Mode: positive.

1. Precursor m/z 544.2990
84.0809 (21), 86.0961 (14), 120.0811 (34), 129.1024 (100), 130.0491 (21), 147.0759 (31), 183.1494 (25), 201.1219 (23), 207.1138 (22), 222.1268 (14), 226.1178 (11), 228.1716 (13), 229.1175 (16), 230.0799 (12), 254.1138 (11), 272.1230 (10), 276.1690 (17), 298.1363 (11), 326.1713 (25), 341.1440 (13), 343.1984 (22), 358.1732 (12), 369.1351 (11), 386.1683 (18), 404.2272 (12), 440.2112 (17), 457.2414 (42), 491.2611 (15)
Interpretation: Ion formula probably C24H42N5O9+. This spectrum alone may not be enough to confirm it. Retention time: 5.1 min.
Candidates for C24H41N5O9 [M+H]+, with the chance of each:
CC(C)CC(NC(=O)C(NC(=O)C1CCCN1C(=O)C(N)C(C)C)C(C)O)C(=O)NC(CC(=O)O)C(=O)O: 0.18
not listed: 0.82
Annotated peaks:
491.2611 C20H37N5O9+•
440.2112 C19H30N5O7+
404.2272 C19H34NO8+
386.1683 C15H24N5O7+
358.1732 C14H24N5O6+
341.1440 C14H21N4O6+
326.1713 C15H24N3O5+
298.1363 C8H20N5O7+
276.1690 C15H22N3O2+
272.1230 C11H18N3O5+
254.1138 C11H16N3O4+
229.1175 C10H17N2O4+
228.1716 C11H22N3O2+
226.1178 C10H16N3O3+
222.1268 C16H16N+
207.1138 C11H15N2O2+
183.1494 C10H19N2O+
147.0759 C5H11N2O3+
130.0491 C5H8NO3+
86.0961 C5H12N+
84.0809 C5H10N+

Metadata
Sample origin: Solanum tuberosum
Instrument: maXis Impact
This injection: treatment: Steamed; material: potato tuber; strain: Mountain Rose; flesh color: Red; method: C18 reversed-phase, positive polarity, maXis Impact
Title: Potato Metabolites - C18-LC-MS/MS - Positive Polarity
Keywords: Potato metabolites
